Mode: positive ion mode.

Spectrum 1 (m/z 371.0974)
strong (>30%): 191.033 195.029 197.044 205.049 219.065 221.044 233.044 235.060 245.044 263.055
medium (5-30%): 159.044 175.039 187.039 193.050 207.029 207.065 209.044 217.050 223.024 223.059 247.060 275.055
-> No confident formula. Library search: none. tR 106 s.

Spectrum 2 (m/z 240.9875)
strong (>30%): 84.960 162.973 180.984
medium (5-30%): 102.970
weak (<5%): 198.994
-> Reads as inorganic or metal-containing ion. tR 107 s.

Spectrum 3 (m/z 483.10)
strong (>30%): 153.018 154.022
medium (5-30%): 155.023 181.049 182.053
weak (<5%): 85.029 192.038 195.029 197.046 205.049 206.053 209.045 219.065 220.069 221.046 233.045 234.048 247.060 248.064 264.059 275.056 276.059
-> No confident formula. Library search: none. tR 109 s.

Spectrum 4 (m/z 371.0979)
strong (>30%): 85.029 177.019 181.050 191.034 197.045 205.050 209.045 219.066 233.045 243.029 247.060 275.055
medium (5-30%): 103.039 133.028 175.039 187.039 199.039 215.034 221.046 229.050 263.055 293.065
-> Low-mass fragments fit 103.039 C4H7O3+, 85.029 C4H5O2+. No confident formula. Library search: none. tR 110 s.

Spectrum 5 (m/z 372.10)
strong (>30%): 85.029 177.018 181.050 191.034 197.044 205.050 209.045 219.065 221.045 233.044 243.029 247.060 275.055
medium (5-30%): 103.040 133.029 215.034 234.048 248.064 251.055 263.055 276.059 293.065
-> Tentatively COc1c(O)cc2c(c1O)C1OC(COC(C)=O)C(O)C(O)C1OC2=O or a related isomer (C16H18O10, [M+H]+). The selected precursor is its M+1 isotope peak. tR 111 s.

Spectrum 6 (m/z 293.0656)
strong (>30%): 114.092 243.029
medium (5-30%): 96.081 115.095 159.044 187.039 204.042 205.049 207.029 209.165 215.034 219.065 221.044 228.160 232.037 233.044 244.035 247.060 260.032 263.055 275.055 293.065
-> Low-mass fragments fit 114.092 C6H12NO+. No confident formula. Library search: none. tR 111 s.

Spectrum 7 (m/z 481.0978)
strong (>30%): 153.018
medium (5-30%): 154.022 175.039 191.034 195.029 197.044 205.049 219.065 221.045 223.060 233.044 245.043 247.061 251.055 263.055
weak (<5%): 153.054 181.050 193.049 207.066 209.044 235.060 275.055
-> Low-mass fragments fit 153.018 C7H5O4+. No confident formula. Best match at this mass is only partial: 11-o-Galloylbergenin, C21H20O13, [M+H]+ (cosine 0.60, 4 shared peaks). tR 112 s.

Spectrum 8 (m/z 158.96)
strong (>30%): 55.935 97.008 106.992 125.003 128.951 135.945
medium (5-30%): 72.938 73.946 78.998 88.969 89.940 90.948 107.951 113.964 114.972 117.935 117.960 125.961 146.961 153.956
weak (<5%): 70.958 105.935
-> Reads as inorganic or metal-containing ion. tR 112 s.

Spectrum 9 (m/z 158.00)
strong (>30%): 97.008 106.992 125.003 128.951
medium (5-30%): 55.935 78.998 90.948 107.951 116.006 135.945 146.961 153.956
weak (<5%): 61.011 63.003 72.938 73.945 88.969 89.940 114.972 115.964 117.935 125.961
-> Reads as inorganic or metal-containing ion. tR 113 s.

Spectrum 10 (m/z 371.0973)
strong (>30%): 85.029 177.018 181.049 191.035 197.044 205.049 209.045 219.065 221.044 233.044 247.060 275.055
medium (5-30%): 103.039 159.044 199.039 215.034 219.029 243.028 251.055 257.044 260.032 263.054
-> Low-mass fragments fit 103.039 C4H7O3+, 85.029 C4H5O2+. No confident formula. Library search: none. tR 113 s.

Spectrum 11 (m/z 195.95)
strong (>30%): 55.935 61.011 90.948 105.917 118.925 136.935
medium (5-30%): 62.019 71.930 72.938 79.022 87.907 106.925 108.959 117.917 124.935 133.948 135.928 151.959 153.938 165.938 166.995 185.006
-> Reads as inorganic or metal-containing ion. tR 114 s.

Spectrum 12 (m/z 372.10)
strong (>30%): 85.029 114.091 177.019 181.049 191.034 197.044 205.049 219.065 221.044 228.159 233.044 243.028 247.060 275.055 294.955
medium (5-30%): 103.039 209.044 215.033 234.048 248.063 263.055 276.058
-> C16H19O10+; most likely C16H18O10 as [M+H]+. No structure assigned. The selected precursor is its M+1 isotope peak. tR 114 s.

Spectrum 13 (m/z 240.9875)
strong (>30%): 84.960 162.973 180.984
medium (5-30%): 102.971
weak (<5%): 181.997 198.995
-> Reads as inorganic or metal-containing ion. tR 114 s.

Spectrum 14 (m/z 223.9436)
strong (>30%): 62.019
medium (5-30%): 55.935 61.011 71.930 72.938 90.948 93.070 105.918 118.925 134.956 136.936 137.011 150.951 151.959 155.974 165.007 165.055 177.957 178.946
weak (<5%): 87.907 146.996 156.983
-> Reads as inorganic or metal-containing ion. tR 115 s.

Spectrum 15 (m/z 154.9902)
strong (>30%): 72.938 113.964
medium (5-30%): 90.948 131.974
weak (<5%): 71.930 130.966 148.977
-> Reads as inorganic or metal-containing ion. tR 115 s.

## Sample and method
Organism: Euphorbiaceae
Acquired on: Q-Exactive Plus
Preparation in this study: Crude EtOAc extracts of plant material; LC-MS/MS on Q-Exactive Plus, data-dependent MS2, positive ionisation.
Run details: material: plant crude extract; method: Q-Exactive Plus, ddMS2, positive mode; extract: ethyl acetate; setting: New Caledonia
Dataset: New Caledonian Euphorbiaceae part2
